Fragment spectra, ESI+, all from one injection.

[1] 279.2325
57.071  18 [C4H9+], 67.055  47 [C5H7+], 69.071  10 [C5H9+], 79.055  3, 81.034  3, 81.071  67 [C6H9+], 83.086  9 [C6H11+], 85.066  3, 86.097  3, 93.071  4 [C7H9+], 95.050  12 [C6H7O+], 95.086  77 [C7H11+], 107.086  9 [C8H11+], 109.066  3, 109.102  26 [C8H13+], 119.086  3, 121.102  10 [C9H13+], 123.081  4, 123.117  16 [C9H15+], 131.086  3, 133.102  2, 135.117  7 [C10H15+], 137.133  16 [C10H17+], 147.117  6 [C11H15+], 149.024  100, 149.096  2, 149.133  2, 150.027  2, 159.118  2, 163.148  2, 169.035  3, 173.133  9, 187.149  2, 191.143  3, 261.224  3, 279.233  9 [C18H31O2+ (precursor)]
What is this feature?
Ion formula C18H31O2+; adduct and structure open. Likely class: Fatty Acyls. Elutes at 17.8 min.

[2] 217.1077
69.071  10 [C5H9+], 83.050  8 [C5H7O+], 83.086  5 [C6H11+], 89.060  20 [C4H9O2+], 95.086  3, 97.102  3, 101.060  11 [C5H9O2+], 111.045  65 [C6H7O2+], 111.117  12 [C8H15+], 123.081  2, 129.055  12 [C6H9O3+], 155.071  84 [C8H11O3+], 173.081  100 [C8H13O4+], 199.097  8 [C10H15O4+], 217.107  90 [C10H17O5+ (precursor)]
Best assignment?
Tentatively Lactone G (AA-DEG), O=C1CCCCC(=O)OCCOCCO1 (C10H16O5, [M+H]+). Elutes at 17.7 min.
Ranked candidates for C10H16O5 [M+H]+: Lactone G (AA-DEG), O=C1CCCCC(=O)OCCOCCO1 0.61 | not listed 0.39

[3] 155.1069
57.071  3, 67.055  17 [C5H7+], 69.071  2, 71.050  2, 81.071  17 [C6H9+], 93.070  4, 95.050  3, 95.086  37 [C7H11+], 97.065  11 [C6H9O+], 98.985  100, 109.065  11 [C7H9O+], 109.102  36 [C8H13+], 137.060  3, 137.096  13 [C9H13O+], 137.132  3, 155.107  6 [C9H15O2+ (precursor)]
Annotation?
Likely formula C9H14O2 ([M+H]+, ion C9H15O2+). Elutes at 17.7 min.

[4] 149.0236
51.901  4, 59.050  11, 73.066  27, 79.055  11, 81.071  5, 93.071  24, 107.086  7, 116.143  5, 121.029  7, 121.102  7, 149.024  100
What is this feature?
Tentative composition C8H5O3+. This scan alone may not settle the call. Elutes at 17.7 min.

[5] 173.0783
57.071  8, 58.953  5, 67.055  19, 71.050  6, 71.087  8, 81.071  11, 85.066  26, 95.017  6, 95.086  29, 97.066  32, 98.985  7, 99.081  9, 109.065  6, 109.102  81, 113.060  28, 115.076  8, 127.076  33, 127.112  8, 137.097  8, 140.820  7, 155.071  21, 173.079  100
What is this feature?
Tentative composition C6H14NaO4+. This spectrum alone may not be enough to confirm it. Elutes at 17.8 min.

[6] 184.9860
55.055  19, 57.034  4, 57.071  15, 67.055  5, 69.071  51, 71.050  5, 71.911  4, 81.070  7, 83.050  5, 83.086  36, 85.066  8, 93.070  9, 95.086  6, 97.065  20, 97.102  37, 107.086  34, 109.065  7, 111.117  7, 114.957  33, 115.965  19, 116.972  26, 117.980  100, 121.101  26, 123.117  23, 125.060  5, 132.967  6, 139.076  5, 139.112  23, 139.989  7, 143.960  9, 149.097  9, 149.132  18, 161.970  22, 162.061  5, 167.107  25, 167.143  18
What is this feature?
No formula scored well. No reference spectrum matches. Elutes at 17.7 min.

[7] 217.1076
55.055  4, 59.050  2, 69.071  11 [C5H9+], 83.050  10 [C5H7O+], 83.086  4, 85.066  3, 89.060  20 [C4H9O2+], 95.086  3, 97.065  2, 101.060  16 [C5H9O2+], 111.045  65 [C6H7O2+], 111.081  3, 111.117  13 [C8H15+], 123.025  3, 129.055  10 [C6H9O3+], 129.070  3, 155.071  96 [C8H11O3+], 173.081  100 [C8H13O4+], 199.097  11 [C10H15O4+], 217.107  89 [C10H17O5+ (precursor)]
Annotation?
Tentatively Lactone G (AA-DEG), O=C1CCCCC(=O)OCCOCCO1 (C10H16O5, [M+H]+). Elutes at 17.5 min.
Ranked candidates: Lactone G (AA-DEG), O=C1CCCCC(=O)OCCOCCO1 as [M+H]+ 0.66 | bis(2-hydroxyethyl) hexanedioate, O=C(CCCCC(=O)OCCO)OCCO as [M+H-H2O]+ 0.07 | 6-[2-(2-hydroxyethoxy)ethoxy]-6-oxohexanoic acid, O=C(O)CCCCC(=O)OCCOCCO as [M+H-H2O]+ 0.06 | not listed 0.21

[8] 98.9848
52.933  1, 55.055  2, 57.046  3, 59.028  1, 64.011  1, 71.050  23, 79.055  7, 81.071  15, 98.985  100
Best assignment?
Tentative composition H4O4P+. May be an in-source fragment. Elutes at 17.8 min.

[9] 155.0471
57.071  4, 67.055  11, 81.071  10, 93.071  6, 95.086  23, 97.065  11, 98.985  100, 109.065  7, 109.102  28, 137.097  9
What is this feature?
Losses from the precursor: C4H8 to 98.985. By mass alone: 67.055 C5H7+. Tentative formulas, best first: C4H12O4P+ 0.35. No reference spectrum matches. Elutes at 17.6 min.

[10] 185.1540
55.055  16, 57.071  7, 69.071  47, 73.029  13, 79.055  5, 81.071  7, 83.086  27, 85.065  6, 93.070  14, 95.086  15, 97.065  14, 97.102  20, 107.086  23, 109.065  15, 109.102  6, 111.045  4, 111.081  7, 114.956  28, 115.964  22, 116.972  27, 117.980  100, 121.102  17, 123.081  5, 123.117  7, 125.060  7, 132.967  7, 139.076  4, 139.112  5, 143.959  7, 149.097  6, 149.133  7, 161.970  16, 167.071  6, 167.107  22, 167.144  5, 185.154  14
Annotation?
Likely formula C11H20O2 ([M+H]+, ion C11H21O2+). Elutes at 17.4 min.

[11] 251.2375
57.071  6 [C4H9+], 59.050  5 [C3H7O+], 66.076  3, 67.055  20 [C5H7+], 69.071  13 [C5H9+], 71.086  5 [C5H11+], 79.055  4, 81.071  54 [C6H9+], 83.086  22 [C6H11+], 93.071  5 [C7H9+], 95.050  5 [C6H7O+], 95.086  52 [C7H11+], 97.102  23 [C7H13+], 98.985  100, 99.081  6 [C6H11O+], 107.086  5 [C8H11+], 109.102  25 [C8H13+], 111.117  4 [C8H15+], 121.101  11 [C9H13+], 123.117  17 [C9H15+], 133.102  4 [C10H13+], 135.118  5 [C10H15+], 137.133  7 [C10H17+], 151.077  3, 151.148  5 [C11H19+], 163.112  3, 163.149  4 [C12H19+], 233.227  18 [C17H29+], 251.238  53 [C17H31O+ (precursor)]
Annotation?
Ion formula C17H31O+; adduct and structure open. Elutes at 17.5 min.

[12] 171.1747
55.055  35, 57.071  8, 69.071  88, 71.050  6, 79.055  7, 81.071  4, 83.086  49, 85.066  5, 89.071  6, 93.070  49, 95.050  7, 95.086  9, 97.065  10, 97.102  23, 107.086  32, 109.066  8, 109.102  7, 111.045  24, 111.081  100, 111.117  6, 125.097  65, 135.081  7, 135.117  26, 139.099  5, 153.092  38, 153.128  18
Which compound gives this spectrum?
Likely formula C11H22O ([M+H]+, ion C11H23O+). Elutes at 17.7 min.

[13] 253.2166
55.055  6 [C4H7+], 57.071  21 [C4H9+], 67.055  9 [C5H7+], 69.071  24 [C5H9+], 71.050  11 [C4H7O+], 71.087  13 [C5H11+], 81.071  39 [C6H9+], 83.086  25 [C6H11+], 85.102  8 [C6H13+], 93.071  11 [C7H9+], 95.086  44 [C7H11+], 97.102  12 [C7H13+], 98.985  100, 99.082  11 [C6H11O+], 100.877  6, 107.087  11 [C8H11+], 109.065  7 [C7H9O+], 109.102  32 [C8H13+], 111.118  6 [C8H15+], 113.060  7 [C6H9O2+], 119.086  9 [C9H11+], 121.102  12 [C9H13+], 123.081  13 [C8H11O+], 123.118  25 [C9H15+], 125.061  8 [C7H9O2+], 133.102  6 [C10H13+], 135.118  9 [C10H15+], 147.117  8, 153.092  5 [C9H13O2+], 162.055  5, 175.150  8 [C13H19+], 193.196  7 [C14H25+], 217.196  24 [C16H25+], 253.218  7 [C16H29O2+ (precursor)]
Which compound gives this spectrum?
Ion formula C16H29O2+; adduct and structure open. Elutes at 17.4 min.

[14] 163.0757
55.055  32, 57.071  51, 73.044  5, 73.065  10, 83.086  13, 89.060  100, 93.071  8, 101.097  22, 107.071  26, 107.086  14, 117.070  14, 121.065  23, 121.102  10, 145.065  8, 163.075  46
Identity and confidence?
Ion formula C10H11O2+; adduct and structure open. Elutes at 17.6 min.

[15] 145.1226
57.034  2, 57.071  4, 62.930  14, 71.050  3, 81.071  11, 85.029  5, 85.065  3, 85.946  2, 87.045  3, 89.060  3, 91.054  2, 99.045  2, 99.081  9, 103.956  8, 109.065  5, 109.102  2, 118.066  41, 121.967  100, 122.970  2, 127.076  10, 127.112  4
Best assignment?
Likely formula C8H16O2 ([M+H]+, ion C8H17O2+). Much of the strong signal is not assigned to this ion. Elutes at 17.4 min.

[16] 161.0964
55.055  11 [C4H7+], 84.085  6, 97.066  10 [C6H9O+], 101.060  11, 114.886  7, 117.071  6 [C9H9+], 125.060  11, 127.029  6, 133.065  32 [C9H9O+], 161.096  100 [C11H13O+ (precursor)]
What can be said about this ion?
Likely formula C11H12O ([M+H]+, ion C11H13O+). Elutes at 17.7 min.
Ranked candidates for C11H12O [M+H]+: 1-ethoxy-4-prop-1-ynylbenzene, CC#Cc1ccc(OCC)cc1 0.12 | 1-ethoxy-2-ethynyl-4-methylbenzene, C#Cc1cc(C)ccc1OCC 0.03 | not listed 0.85

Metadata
Source given for the study: C57BL/6
Acquired on: Q-Exactive
Study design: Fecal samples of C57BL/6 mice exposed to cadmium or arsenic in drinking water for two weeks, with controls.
Method: nanoLC Q-Exactive positive DDA
Title: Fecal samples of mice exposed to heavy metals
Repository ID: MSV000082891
